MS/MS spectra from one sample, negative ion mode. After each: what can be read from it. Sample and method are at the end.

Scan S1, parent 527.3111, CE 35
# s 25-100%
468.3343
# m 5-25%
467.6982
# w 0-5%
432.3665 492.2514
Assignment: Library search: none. Formula candidates: C22H49N4O6P2-, score 0.29. RT 83.9 min.

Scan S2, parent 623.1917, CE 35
# s 25-100%
503.1502 [C32H23O6-] 459.3235
# m 5-25%
339.2238
# w 0-5%
577.3939 579.3809
Assignment: Ion formula probably C36H31O10-. RT 84.2 min.

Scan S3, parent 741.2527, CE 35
# s 25-100%
501.2117 565.3685 709.3483 353.0619
# m 5-25%
515.3845 533.2106 339.1656 309.2001 [C17H29N2OS-] 547.4267 697.4217 355.2446 [C27H31-] 294.1826 [C15H24N3O3-] 279.2512
# w 0-5%
457.1144 229.0558 576.2914 280.3446 725.9398 698.3614 470.6934 551.5394 449.2944
Assignment: Tentatively CN(CCCn1nnc2cc(CNCC(O)c3ccc(O)c4[nH]c(=O)ccc34)ccc21)C1CCC(OC(=O)C(O)(c2cccs2)c2cccs2)CC1 (C38H42N6O6S2, [M-H]-). A better scan would help confirm this. RT 81.2 min.
Ranked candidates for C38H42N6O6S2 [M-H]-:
- 0.68 CN(CCCn1nnc2cc(CNCC(O)c3ccc(O)c4[nH]c(=O)ccc34)ccc21)C1CCC(OC(=O)C(O)(c2cccs2)c2cccs2)CC1
- 0.32 not listed

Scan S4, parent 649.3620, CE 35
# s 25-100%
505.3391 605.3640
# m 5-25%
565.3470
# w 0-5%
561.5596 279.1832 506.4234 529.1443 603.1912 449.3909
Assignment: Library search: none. Formula candidates: C34H54N2O8P-, score 0.19. RT 84.6 min.

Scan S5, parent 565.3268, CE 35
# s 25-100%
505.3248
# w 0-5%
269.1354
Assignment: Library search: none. Formula candidates: C26H50N2O9P-, score 0.21. RT 82.4 min.

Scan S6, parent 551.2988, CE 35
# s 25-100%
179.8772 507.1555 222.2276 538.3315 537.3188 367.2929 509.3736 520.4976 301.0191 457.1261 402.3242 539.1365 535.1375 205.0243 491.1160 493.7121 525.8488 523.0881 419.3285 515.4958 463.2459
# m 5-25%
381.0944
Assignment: Ion formula probably C26H48O10P-. Much of the strong signal is not assigned to this ion. RT 85.7 min.

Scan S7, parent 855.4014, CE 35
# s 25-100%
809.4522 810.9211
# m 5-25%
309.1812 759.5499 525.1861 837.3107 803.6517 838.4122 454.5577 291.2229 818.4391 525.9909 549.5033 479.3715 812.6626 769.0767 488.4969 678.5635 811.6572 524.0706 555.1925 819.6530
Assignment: Ion formula probably C42H63O18-. Much of the strong signal is not assigned to this ion. RT 81.4 min.

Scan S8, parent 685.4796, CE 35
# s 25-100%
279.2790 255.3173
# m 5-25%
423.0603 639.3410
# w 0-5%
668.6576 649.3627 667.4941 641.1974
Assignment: Ion formula probably C38H70O8P-. A better scan would help confirm this. Much of the strong signal is not assigned to this ion. RT 86.0 min.

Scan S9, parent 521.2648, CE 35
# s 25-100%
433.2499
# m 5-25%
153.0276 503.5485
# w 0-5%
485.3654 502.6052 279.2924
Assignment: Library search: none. Formula candidates: C30H37N2O6-, score 0.41. RT 85.0 min.

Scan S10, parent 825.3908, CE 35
# s 25-100%
309.0621 [C14H13O8-]
# m 5-25%
807.4119 257.1465 275.0953 779.7056 808.4849 781.5999 533.5470 729.6230 515.3770 631.2779 [C33H43O12-] 780.6804 550.3166 763.7460 503.5164 291.0772
# w 0-5%
557.5326 480.5809 685.8485 695.5234 310.1974 788.8215
Assignment: Ion formula probably C41H61O17-. RT 83.0 min.

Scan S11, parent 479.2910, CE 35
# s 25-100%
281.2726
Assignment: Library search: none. Formula candidates: C29H39N2O4-, score 0.58. If right, neutral C29H40N2O4, [M-H]-. RT 84.8 min.

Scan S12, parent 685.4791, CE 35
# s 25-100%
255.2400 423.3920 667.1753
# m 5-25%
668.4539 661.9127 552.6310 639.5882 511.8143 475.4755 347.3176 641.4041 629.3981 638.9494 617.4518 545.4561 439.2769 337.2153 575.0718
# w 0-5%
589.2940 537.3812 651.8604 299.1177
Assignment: Ion formula probably C38H70O8P-. A better scan would help confirm this. Much of the strong signal is not assigned to this ion. RT 86.0 min.

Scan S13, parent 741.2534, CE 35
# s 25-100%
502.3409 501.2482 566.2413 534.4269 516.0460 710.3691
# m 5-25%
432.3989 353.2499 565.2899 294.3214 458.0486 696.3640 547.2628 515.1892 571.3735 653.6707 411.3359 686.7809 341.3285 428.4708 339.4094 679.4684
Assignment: Ion formula probably C38H41N6O6S2-. A better scan would help confirm this. Much of the strong signal is not assigned to this ion. RT 81.3 min.

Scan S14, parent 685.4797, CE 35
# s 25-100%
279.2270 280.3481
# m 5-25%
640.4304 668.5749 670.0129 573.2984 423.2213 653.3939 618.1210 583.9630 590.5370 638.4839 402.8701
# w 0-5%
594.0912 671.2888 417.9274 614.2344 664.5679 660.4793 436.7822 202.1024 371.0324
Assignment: Ion formula probably C38H70O8P-. Much of the strong signal is not assigned to this ion. RT 86.3 min.

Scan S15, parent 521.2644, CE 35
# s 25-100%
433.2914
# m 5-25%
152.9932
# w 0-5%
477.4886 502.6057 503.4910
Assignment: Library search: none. Formula candidates: C31H38FN2O2S-, score 0.36. RT 85.1 min.

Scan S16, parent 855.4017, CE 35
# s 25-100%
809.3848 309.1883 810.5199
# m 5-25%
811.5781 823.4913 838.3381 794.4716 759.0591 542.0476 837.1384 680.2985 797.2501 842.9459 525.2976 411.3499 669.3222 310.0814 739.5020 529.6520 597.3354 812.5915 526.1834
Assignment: Ion formula probably C42H63O18-. A better scan would help confirm this. Much of the strong signal is not assigned to this ion. RT 81.5 min.

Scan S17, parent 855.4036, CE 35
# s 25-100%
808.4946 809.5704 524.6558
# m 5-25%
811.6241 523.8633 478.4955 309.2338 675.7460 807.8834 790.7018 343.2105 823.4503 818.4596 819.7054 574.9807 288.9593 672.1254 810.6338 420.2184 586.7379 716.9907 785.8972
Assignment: Ion formula probably C42H63O18-. A better scan would help confirm this. Much of the strong signal is not assigned to this ion. RT 81.4 min.

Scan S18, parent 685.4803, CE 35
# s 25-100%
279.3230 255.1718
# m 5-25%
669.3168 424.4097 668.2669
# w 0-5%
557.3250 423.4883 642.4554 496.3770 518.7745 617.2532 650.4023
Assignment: Ion formula probably C38H70O8P-. A better scan would help confirm this. Much of the strong signal is not assigned to this ion. RT 86.3 min.

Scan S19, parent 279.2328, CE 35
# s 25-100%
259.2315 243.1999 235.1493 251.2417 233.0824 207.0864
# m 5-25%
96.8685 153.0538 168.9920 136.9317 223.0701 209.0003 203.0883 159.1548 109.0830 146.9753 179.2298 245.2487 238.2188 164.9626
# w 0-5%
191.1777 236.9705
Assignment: Ion formula probably C18H31O2-. Much of the strong signal is not assigned to this ion. RT 85.8 min.

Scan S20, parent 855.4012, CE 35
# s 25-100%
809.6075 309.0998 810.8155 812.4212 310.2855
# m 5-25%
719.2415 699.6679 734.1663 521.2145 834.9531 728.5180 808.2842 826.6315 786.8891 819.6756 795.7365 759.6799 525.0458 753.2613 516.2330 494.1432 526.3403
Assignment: Ion formula probably C42H63O18-. A better scan would help confirm this. Much of the strong signal is not assigned to this ion. RT 81.5 min.

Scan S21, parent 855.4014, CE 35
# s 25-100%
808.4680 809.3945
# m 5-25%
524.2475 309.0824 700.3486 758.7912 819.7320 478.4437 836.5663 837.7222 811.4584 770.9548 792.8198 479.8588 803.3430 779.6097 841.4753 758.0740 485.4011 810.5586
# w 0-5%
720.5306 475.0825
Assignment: Ion formula probably C42H63O18-. Much of the strong signal is not assigned to this ion. RT 81.4 min.

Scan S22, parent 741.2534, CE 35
# s 25-100%
501.2862 [C30H37N4O3-] 565.2256 533.4623 709.3156 697.3952 353.2363
# m 5-25%
547.2480 710.9396 551.6800 476.1793 311.1259 515.4483 255.9106 723.1273 669.9828 294.2826 371.1639 445.9949 354.1180 457.2779
# w 0-5%
633.3654 535.4196
Assignment: Tentatively CN(CCCn1nnc2cc(CNCC(O)c3ccc(O)c4[nH]c(=O)ccc34)ccc21)C1CCC(OC(=O)C(O)(c2cccs2)c2cccs2)CC1 (C38H42N6O6S2, [M-H]-). A better scan would help confirm this. RT 81.2 min.
Ranked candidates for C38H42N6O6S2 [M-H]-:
- 0.68 CN(CCCn1nnc2cc(CNCC(O)c3ccc(O)c4[nH]c(=O)ccc34)ccc21)C1CCC(OC(=O)C(O)(c2cccs2)c2cccs2)CC1
- 0.32 not listed

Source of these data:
Listed for the study as a whole: Petroselinum crispum, blank sample
Acquired on: LTQ-FT (Thermo Fisher Scientific)
Run details: treatment: cultivation shelf grown, 15N labeled; organism: Petroselinum crispum; cultivar: Paramount; tissue: root
Title: LC-MS analysis of parsley
Repository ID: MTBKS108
